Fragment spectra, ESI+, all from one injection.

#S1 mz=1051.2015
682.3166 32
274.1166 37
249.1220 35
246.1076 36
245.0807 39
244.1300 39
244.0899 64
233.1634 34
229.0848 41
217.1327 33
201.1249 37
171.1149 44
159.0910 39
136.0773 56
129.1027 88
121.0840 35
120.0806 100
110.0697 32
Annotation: No confident match or formula. RT 6.8 min.

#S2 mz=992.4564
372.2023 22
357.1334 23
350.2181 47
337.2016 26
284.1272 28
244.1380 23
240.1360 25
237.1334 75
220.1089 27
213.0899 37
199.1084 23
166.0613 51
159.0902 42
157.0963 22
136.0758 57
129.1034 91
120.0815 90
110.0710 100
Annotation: Unassigned. RT 6.8 min.

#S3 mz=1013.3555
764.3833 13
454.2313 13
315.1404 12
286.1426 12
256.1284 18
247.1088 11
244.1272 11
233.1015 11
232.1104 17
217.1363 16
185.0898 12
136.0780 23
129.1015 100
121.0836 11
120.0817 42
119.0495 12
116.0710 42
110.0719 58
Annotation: Fragments with one fitting formula: 116.0710 C5H10NO2+. RT 6.8 min.

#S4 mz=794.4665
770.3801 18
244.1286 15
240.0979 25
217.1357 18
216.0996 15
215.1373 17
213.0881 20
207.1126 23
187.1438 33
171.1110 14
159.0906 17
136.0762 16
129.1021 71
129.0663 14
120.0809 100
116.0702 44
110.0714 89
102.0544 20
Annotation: Fragments with one fitting formula: 136.0762 C8H10NO+, 116.0702 C5H10NO2+, 102.0544 C4H8NO2+. Possible markers: 136.0762 (tyrosine immonium). RT 6.8 min.

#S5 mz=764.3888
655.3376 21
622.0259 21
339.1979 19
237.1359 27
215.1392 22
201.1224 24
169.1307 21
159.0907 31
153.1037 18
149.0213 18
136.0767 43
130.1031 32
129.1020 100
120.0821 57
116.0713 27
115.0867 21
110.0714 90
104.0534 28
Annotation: Fragments with one fitting formula: 116.0713 C5H10NO2+, 115.0867 C5H11N2O+. RT 6.8 min.

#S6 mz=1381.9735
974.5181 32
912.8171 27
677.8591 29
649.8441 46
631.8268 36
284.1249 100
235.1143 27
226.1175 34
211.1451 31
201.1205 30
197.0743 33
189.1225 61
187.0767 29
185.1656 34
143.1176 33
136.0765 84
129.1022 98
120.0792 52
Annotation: Fragments with one fitting formula: 136.0765 C8H10NO+. Possible markers: 136.0765 (tyrosine immonium). RT 6.9 min.

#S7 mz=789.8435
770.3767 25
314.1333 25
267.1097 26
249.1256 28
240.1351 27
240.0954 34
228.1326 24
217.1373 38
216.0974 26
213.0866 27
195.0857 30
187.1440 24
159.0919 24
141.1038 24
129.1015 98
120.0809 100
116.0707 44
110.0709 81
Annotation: Fragments with one fitting formula: 116.0707 C5H10NO2+. RT 6.9 min.

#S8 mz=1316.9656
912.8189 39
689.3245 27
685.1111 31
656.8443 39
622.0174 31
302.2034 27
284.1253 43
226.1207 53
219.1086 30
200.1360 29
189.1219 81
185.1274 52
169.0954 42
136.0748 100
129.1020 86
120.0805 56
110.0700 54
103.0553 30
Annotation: Unassigned. RT 6.9 min.

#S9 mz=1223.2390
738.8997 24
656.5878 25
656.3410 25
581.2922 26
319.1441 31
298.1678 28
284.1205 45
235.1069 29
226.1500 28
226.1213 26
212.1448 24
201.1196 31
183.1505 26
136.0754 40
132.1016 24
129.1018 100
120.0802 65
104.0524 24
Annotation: Not annotated. RT 6.9 min.

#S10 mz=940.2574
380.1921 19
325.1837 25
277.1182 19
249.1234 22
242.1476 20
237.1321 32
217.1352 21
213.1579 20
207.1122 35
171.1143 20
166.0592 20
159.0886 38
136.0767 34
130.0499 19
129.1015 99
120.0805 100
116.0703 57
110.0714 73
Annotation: Fragments with one fitting formula: 130.0499 C5H8NO3+, 116.0703 C5H10NO2+. RT 6.9 min.

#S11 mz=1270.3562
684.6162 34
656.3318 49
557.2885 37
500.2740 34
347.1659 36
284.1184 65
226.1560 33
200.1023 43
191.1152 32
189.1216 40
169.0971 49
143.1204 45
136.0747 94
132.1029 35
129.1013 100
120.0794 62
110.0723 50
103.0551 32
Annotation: Fragments with one fitting formula: 132.1029 C6H14NO2+, 103.0551 C8H7+. RT 6.9 min.

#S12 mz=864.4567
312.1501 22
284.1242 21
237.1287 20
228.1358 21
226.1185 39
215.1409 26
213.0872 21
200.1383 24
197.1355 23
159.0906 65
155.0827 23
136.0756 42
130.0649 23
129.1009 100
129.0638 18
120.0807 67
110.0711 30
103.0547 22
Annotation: Fragments with one fitting formula: 130.0649 C9H8N+, 103.0547 C8H7+. Possible markers: 130.0649 (indole methylene). RT 7.0 min.

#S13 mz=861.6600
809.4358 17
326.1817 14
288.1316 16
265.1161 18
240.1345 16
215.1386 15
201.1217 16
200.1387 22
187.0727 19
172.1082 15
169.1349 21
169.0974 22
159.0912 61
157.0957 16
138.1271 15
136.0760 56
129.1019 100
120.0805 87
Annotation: Fragments with one fitting formula: 138.1271 C9H16N+. RT 7.0 min.

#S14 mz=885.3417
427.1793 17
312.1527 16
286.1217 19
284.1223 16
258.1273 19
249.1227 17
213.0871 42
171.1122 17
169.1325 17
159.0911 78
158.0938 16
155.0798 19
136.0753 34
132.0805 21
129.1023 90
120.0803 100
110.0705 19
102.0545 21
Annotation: Fragments with one fitting formula: 132.0805 C9H10N+, 102.0545 C4H8NO2+. RT 7.1 min.

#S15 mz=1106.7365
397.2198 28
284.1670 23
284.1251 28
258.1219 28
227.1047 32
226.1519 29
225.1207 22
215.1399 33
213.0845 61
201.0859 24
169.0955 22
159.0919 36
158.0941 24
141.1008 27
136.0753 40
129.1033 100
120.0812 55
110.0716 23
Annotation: No annotation. RT 7.1 min.

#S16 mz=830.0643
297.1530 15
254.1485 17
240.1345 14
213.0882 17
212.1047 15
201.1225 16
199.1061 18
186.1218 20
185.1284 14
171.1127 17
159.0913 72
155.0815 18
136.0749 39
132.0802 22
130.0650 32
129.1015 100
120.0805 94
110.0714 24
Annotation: Fragments with one fitting formula: 132.0802 C9H10N+, 130.0650 C9H8N+. Possible markers: 130.0650 (indole methylene). RT 7.1 min.

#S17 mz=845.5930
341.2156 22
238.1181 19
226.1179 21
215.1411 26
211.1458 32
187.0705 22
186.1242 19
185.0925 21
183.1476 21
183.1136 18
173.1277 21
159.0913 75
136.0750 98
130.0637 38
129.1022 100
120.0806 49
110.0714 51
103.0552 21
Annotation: Unknown. RT 7.2 min.

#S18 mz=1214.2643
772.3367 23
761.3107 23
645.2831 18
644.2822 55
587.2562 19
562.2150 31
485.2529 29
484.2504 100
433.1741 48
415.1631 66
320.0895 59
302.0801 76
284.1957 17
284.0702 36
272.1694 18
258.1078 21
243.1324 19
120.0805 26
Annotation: Unassigned. RT 7.5 min.

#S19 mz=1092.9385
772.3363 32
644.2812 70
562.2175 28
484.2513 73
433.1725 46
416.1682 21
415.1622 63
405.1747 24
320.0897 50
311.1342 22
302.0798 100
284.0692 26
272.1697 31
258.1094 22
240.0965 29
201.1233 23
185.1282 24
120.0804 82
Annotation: No confident match or formula. RT 7.5 min.

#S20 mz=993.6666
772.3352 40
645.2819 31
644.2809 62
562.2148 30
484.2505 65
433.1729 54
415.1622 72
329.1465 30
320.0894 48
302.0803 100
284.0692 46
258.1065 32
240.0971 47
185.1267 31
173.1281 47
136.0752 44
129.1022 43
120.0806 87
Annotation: Not annotated. RT 7.5 min.

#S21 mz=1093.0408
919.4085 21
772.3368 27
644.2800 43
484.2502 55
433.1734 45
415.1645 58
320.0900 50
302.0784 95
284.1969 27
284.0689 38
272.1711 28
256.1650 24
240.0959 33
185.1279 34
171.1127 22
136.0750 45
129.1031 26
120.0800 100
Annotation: Unassigned. RT 7.6 min.

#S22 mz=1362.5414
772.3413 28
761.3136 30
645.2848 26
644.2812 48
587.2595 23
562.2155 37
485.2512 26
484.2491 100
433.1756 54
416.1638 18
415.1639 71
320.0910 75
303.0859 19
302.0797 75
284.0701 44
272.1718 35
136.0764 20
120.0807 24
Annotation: Fragments with one fitting formula: 136.0764 C8H10NO+. Possible markers: 136.0764 (tyrosine immonium). RT 7.6 min.

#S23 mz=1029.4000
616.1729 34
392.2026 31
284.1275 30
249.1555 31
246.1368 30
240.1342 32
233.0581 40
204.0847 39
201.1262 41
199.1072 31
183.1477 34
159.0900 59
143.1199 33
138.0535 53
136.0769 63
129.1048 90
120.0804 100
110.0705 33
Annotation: Unassigned. RT 7.8 min.

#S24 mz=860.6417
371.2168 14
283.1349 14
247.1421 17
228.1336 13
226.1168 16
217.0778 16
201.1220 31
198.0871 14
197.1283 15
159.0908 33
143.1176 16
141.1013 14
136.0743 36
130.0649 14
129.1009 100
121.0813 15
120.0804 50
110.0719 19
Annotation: Fragments with one fitting formula: 130.0649 C9H8N+. RT 7.9 min.

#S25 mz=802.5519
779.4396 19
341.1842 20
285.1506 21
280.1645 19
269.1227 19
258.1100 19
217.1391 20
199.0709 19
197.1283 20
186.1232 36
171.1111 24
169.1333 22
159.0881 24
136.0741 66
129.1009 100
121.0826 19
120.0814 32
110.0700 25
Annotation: Unknown. RT 8.3 min.

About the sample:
Organism: Homo sapiens
Mass spectrometer: maXis
Study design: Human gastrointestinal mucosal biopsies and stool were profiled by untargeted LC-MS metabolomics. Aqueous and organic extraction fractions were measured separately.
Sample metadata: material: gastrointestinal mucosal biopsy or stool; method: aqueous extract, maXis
Title: Human dataset
